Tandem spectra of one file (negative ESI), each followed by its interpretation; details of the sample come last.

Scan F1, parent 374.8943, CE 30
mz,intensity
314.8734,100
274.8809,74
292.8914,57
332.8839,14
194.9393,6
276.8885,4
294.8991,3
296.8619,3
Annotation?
Likely inorganic or metal-containing ion. Confidence 0.80. Elutes at 0.4 min.

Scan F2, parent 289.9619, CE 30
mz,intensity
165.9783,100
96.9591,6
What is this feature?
Likely formula C9H9NO4S3 ([M-H]-, ion C9H8NO4S3-). Class: Benzothiazoles. Confidence 0.87. Elutes at 0.5 min.
Ranked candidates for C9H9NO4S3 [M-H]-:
  O=S(=O)(O)OCCSc1nc2ccccc2s1 (in silico), p=0.21
  not listed, p=0.79

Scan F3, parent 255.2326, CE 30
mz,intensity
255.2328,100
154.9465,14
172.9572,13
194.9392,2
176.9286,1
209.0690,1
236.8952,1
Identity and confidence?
Likely formula C16H32O2 ([M-H]-, ion C16H31O2-). Elutes at 0.4 min.

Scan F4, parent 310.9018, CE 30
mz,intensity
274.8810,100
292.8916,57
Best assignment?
Tentative composition C5H5Cl2O9S-. This ion alone may not settle the call. Confidence 0.65. Elutes at 0.4 min.

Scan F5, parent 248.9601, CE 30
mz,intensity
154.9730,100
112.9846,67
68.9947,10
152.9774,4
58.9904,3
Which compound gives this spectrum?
Likely inorganic or metal-containing ion. Confidence 0.80. Elutes at 0.7 min.

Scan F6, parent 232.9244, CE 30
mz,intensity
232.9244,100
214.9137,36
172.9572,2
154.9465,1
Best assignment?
Likely inorganic or metal-containing ion. Confidence 0.80. Elutes at 0.4 min.

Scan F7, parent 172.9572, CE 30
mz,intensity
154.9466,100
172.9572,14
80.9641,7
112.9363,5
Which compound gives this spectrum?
Likely inorganic or metal-containing ion. Confidence 0.80. Elutes at 0.7 min.

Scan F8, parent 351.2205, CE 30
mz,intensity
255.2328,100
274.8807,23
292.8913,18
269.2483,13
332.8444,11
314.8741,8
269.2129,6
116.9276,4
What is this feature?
Tentative composition C17H35O5S-. This ion alone may not settle the call. Elutes at 0.4 min.

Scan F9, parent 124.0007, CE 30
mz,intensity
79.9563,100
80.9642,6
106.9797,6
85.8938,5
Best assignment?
Likely inorganic or metal-containing ion. A better scan would help confirm this. Confidence 0.76. Elutes at 0.4 min.

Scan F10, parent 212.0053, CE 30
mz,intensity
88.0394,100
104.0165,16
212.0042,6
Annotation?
Tentative composition C5H10NO4S2-. A better scan would help confirm this. Confidence 0.89. Elutes at 0.7 min.

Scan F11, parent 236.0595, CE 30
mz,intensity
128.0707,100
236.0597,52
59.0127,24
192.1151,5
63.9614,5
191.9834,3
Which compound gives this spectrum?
Assigned ions: 128.0707 C6H10NO2-, 59.0127 C2H3O2-. Likely formula C8H15NO5S ([M-H]-, ion C8H14NO5S-). Confidence 0.85. Elutes at 0.6 min.

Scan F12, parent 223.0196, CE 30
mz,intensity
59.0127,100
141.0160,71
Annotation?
Likely salt cluster ion: C6H9O6Na2-. Confidence 0.97. Elutes at 0.3 min.

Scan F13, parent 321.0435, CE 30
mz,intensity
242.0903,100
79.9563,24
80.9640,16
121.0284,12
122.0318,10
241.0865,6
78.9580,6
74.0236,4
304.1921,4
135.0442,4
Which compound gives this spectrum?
Fragment formulas: 241.0865 C15H13O3-, 121.0284 C7H5O2-, 80.9640 HO3S-. Likely formula C15H14O6S ([M-H]-, ion C15H13O6S-). Some main peaks are unassigned, so the spectrum may be mixed. Elutes at 0.6 min.

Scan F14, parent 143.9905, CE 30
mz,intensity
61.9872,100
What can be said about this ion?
Likely salt cluster ion: C2H3NO5Na-. A better scan would help confirm this. Confidence 0.94. Elutes at 0.3 min.

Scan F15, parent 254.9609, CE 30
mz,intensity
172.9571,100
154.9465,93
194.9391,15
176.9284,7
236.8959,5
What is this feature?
Likely inorganic or metal-containing ion. Confidence 0.80. The spectrum may be mixed. Elutes at 0.4 min.

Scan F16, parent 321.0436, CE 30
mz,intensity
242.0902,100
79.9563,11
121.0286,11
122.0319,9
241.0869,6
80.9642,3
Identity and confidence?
Likely formula C15H14O6S ([M-H]-, ion C15H13O6S-). Some main peaks are unassigned, so the spectrum may be mixed. Elutes at 0.5 min.

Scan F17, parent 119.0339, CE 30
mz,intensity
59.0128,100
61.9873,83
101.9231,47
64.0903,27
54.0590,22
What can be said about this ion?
The ion at 59.0128 would be the monomer if this is a proton-bound dimer. Precursor loses C2H4O2 to 59.0128. Elutes at 0.7 min.

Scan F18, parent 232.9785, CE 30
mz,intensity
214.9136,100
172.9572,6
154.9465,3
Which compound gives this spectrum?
Likely inorganic or metal-containing ion. Confidence 0.80. The spectrum may be mixed. Elutes at 0.4 min.

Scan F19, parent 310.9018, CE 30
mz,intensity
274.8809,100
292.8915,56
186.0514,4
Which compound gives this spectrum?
Likely inorganic or metal-containing ion. Confidence 0.80. Elutes at 0.7 min.

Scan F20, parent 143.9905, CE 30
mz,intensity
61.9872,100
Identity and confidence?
Likely salt cluster ion: C2H3NO5Na-. A better scan would help confirm this. Confidence 0.93. Elutes at 0.4 min.

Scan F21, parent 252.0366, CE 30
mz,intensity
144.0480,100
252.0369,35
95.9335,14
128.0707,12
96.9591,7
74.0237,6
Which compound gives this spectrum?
Tentative formulas, best first: C8H14NO4S2-, score 0.74. If right, neutral C8H15NO4S2, [M-H]-. Assuming C8H14NO4S2-: assigned ions: 144.0480 C6H10NOS-, 128.0707 C6H10NO2-, 96.9591 HO4S-, 74.0237 C2H4NO2-. Elutes at 0.6 min.

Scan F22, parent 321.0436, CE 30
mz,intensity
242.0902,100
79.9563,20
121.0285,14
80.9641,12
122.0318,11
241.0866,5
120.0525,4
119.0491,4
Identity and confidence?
Fragments: 241.0866 C15H13O3-, 121.0285 C7H5O2-, 80.9641 HO3S-. Likely formula C15H14O6S ([M-H]-, ion C15H13O6S-). Some main peaks are unassigned, so the spectrum may be mixed. Elutes at 0.6 min.

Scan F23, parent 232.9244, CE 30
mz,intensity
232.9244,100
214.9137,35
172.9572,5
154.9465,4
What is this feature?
Likely inorganic or metal-containing ion. Confidence 0.80. Elutes at 0.6 min.

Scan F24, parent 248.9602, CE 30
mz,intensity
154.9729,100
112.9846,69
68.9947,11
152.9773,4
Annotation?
Likely inorganic or metal-containing ion. Confidence 0.80. Elutes at 0.6 min.

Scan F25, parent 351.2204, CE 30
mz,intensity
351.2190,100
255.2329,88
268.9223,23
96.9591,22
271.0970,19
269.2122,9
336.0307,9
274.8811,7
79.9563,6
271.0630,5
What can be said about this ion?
Tentative composition C17H35O5S-. This ion alone may not settle the call. Elutes at 0.7 min.

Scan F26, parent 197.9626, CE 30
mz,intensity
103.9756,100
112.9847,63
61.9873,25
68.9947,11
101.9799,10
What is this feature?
Likely inorganic or metal-containing ion. Confidence 0.80. Elutes at 0.7 min.

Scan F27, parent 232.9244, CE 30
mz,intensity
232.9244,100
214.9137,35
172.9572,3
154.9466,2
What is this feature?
Likely inorganic or metal-containing ion. Confidence 0.80. Elutes at 0.7 min.

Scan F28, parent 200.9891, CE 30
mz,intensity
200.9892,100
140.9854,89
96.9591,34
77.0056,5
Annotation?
Likely inorganic or metal-containing ion. Confidence 0.80. Elutes at 0.7 min.

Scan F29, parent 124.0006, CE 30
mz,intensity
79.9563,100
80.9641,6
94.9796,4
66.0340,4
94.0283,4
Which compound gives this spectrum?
Likely inorganic or metal-containing ion. Confidence 0.80. Elutes at 0.3 min.

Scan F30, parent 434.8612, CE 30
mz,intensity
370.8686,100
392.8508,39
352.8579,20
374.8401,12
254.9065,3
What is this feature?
Likely inorganic or metal-containing ion. Confidence 0.80. Elutes at 0.4 min.

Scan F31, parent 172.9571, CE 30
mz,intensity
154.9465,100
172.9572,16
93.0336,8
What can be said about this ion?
Tentative formulas, best first: C5H2ClN2OS-, score 0.38. Precursor loses H2O to 154.9465. Elutes at 0.6 min.

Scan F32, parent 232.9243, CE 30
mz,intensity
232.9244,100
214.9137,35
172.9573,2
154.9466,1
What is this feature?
Likely inorganic or metal-containing ion. Confidence 0.80. Elutes at 0.4 min.

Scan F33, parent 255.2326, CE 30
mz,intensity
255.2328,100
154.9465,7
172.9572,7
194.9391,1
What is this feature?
Likely formula C16H32O2 ([M-H]-, ion C16H31O2-). Elutes at 0.7 min.

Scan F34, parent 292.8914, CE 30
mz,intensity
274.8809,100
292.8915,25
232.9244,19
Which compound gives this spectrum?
Tentative composition C5H3Cl2O8S-. A better scan would help confirm this. Confidence 0.70. Elutes at 0.4 min.

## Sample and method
Species: Mus musculus
MS platform: Thermo Q Exactive HF-X Orbitrap
Study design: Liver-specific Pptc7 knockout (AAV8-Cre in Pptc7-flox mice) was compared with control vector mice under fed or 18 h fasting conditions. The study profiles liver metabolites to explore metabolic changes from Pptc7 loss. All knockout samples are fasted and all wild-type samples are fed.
Sample: method: HILIC negative mode; treatment: fed (control); material: Liver; extract: acetonitrile/methanol/water 4/4/2; genotype: wild type
Study: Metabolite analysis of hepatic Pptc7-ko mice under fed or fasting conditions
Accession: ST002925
